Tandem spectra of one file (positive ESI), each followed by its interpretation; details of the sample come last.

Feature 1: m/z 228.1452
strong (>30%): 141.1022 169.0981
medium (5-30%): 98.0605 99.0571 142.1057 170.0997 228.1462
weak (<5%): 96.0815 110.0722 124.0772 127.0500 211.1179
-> Tentative composition C9H18N5O2+. The call may need more than this one scan. RT 63 s.

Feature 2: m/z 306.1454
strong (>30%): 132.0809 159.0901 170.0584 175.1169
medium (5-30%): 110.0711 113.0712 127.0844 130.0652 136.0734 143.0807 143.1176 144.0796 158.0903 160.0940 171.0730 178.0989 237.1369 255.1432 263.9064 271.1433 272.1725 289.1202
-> Tentative composition C15H20N3O4+. RT 187 s.

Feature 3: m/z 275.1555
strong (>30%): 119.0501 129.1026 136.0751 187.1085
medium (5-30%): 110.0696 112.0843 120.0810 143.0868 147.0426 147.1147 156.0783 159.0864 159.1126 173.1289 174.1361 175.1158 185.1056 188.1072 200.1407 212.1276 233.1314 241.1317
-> Small ions: 173.1289 C8H17N2O2+, 129.1026 C6H13N2O+. No confident formula. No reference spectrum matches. RT 77 s.

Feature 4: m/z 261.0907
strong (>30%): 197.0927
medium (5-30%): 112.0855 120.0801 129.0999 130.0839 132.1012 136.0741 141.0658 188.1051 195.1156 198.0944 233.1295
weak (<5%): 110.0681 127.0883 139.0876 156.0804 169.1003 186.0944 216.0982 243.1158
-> Small ions: 141.0658 C6H9N2O2+, 120.0801 C8H10N+. No confident formula. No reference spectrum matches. RT 101 s.

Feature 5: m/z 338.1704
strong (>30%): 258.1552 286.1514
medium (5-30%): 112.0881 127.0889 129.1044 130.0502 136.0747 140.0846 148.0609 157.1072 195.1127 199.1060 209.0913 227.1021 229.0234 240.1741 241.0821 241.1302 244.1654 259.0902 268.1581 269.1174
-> Small ions: 130.0502 C5H8NO3+. No confident formula. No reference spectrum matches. RT 125 s.

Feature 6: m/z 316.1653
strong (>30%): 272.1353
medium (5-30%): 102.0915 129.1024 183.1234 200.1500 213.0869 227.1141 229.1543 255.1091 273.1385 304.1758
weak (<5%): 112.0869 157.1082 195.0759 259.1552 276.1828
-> Small ions: 129.1024 C6H13N2O+, 102.0915 C5H12NO+. No confident formula. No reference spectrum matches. RT 239 s.

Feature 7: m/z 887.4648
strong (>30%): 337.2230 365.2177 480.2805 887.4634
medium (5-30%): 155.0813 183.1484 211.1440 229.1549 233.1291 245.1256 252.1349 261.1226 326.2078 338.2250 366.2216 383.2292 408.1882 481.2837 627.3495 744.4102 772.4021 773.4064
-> Likely formula C46H62N8O10 ([M+H]+, ion C46H63N8O10+). RT 299 s.
Peak formulas, by exact mass: 887.4634 C46H63N8O10+ precursor; 627.3495 C32H47N6O7+; 408.1882 C18H26N5O6+; 261.1226 C14H17N2O3+; 252.1349 C12H18N3O3+; 245.1256 C10H13N8+; 233.1291 C13H17N2O2+; 229.1549 C11H21N2O3+; 211.1440 C11H19N2O2+; 183.1484 C10H19N2O+; 155.0813 C7H11N2O2+
Candidates for C46H62N8O10 [M+H]+, with the chance of each: CCC(C)C(NC(=O)C1CCCN1C(=O)CNC(=O)C1CCCN1C(=O)C(Cc1ccccc1)NC(=O)C1CCCN1C(=O)C(N)Cc1ccc(O)cc1)C(=O)N1CCCC1C(=O)O, p=30%; CC(C)CC(NC(=O)C1CCCN1C(=O)CNC(=O)C1CCCN1C(=O)C(Cc1ccccc1)NC(=O)C1CCCN1C(=O)C(N)Cc1ccc(O)cc1)C(=O)N1CCCC1C(=O)O (in silico), p=3%; other, p=67%

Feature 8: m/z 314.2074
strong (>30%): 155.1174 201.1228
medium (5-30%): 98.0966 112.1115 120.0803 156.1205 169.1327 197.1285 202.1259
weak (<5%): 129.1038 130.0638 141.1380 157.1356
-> Likely formula C15H27N3O4 ([M+H]+, ion C15H28N3O4+). Class: Carboxylic acids and derivatives. RT 269 s.
Peak formulas, by exact mass: 201.1228 C9H17N2O3+; 197.1285 C10H17N2O2+; 169.1327 C9H17N2O+; 155.1174 C8H15N2O+; 141.1380 C8H17N2+; 120.0803 C8H10N+; 112.1115 C7H14N+; 98.0966 C6H12N+

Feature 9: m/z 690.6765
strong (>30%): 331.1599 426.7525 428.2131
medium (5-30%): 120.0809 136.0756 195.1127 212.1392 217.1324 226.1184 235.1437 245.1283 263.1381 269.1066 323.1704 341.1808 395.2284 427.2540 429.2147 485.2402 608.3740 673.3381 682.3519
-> Small ions: 136.0756 C8H10NO+, 120.0809 C8H10N+. No confident formula. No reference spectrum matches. RT 272 s.

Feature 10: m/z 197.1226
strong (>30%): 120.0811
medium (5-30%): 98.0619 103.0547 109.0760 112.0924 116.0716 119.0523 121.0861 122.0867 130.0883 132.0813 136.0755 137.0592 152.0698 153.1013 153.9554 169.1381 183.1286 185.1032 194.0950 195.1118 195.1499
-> No confident formula. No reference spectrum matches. RT 144 s.

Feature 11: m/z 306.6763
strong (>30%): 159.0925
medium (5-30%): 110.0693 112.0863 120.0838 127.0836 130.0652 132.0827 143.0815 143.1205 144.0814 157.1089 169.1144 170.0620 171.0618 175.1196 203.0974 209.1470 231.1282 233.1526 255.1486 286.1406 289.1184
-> No confident formula. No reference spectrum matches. RT 186 s.

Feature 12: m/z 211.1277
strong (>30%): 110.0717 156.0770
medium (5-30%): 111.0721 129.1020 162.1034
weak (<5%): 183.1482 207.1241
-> No confident formula. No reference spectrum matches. RT 50 s.

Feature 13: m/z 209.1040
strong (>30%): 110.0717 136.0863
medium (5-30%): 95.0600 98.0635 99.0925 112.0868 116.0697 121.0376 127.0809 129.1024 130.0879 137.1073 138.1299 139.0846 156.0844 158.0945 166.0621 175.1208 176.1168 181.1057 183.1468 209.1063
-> Tentative composition C9H13N4O2+. RT 57 s.
Peak formulas, by exact mass: 137.1073 C8H13N2+ loss of CN2O2; 136.0863 C7H10N3+ loss of C2H3NO2; 116.0697 C5H10NO2+ loss of C4H3N3; 112.0868 C5H10N3+ loss of C4H3NO2; 110.0717 C5H8N3+ loss of C4H5NO2; 99.0925 C5H11N2+; 95.0600 C5H7N2+

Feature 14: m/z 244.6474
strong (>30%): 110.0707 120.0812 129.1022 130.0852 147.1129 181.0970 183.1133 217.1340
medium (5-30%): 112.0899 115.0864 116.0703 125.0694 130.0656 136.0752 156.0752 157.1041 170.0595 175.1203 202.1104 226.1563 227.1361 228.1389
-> No confident formula. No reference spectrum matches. RT 212 s.

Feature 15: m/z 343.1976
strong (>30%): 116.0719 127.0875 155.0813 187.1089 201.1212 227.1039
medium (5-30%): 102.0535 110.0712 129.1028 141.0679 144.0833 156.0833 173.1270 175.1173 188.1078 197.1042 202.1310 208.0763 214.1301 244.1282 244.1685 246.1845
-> Small ions: 155.0813 C7H11N2O2+, 110.0712 C5H8N3+. No confident formula. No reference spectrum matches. RT 123 s.

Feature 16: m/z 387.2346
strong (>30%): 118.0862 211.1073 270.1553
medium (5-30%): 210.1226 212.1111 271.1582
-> Small ions: 118.0862 C5H12NO2+. No confident formula. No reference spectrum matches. RT 65 s.

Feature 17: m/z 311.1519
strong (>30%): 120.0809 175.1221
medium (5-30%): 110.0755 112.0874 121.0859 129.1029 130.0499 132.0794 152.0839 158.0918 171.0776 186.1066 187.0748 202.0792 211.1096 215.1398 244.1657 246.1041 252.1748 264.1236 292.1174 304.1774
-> Small ions: 158.0918 C6H12N3O2+, 120.0809 C8H10N+. No confident formula. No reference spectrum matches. RT 174 s.

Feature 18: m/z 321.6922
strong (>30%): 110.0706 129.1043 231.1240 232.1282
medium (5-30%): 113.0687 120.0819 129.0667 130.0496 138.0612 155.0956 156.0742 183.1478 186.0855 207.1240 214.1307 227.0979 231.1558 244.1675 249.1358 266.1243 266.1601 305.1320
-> Small ions: 110.0706 C5H8N3+. No confident formula. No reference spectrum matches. RT 192 s.

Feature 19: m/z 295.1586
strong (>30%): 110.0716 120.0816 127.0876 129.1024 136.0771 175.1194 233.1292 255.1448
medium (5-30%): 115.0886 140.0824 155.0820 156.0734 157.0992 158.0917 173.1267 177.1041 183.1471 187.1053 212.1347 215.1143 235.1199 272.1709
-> Small ions: 158.0917 C6H12N3O2+, 129.1024 C6H13N2O+, 110.0716 C5H8N3+. No confident formula. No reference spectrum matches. RT 215 s.

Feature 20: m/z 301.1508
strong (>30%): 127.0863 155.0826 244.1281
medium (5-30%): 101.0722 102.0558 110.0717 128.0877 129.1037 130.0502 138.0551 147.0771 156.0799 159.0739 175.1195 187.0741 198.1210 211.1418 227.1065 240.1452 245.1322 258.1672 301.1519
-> Small ions: 138.0551 C7H8NO2+, 130.0502 C5H8NO3+, 127.0863 C6H11N2O+. No confident formula. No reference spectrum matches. RT 62 s.

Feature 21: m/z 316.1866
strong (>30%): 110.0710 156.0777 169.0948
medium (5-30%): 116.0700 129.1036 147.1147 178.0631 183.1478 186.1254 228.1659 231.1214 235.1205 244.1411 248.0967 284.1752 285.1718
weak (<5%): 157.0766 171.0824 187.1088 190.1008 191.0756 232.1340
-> Small ions: 116.0700 C5H10NO2+, 110.0710 C5H8N3+. No confident formula. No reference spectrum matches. RT 51 s.

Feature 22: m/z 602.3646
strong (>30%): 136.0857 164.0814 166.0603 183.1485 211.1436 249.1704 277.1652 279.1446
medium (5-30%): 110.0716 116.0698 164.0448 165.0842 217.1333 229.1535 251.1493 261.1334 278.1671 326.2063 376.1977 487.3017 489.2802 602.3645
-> Small ions: 164.0448 C7H6N3O2+, 110.0716 C5H8N3+. No confident formula. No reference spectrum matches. RT 288 s.

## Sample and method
Species: Cutibacterium acnes
Acquired on: maXis
Preparation in this study: XAD16 resin extracted with methanol, freeze-dried and resuspended; UPLC (Kinetex C18 50x2.1 mm) with maXis Q-TOF, ESI positive, MS/MS.
Strain: KPA171202
Treatment: monoculture
Setting: anaerobic
Material: culture XAD16 extract
Method: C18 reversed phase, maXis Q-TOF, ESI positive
Extract: methanol-water (4:1)
Medium: BHI with XAD16
Title: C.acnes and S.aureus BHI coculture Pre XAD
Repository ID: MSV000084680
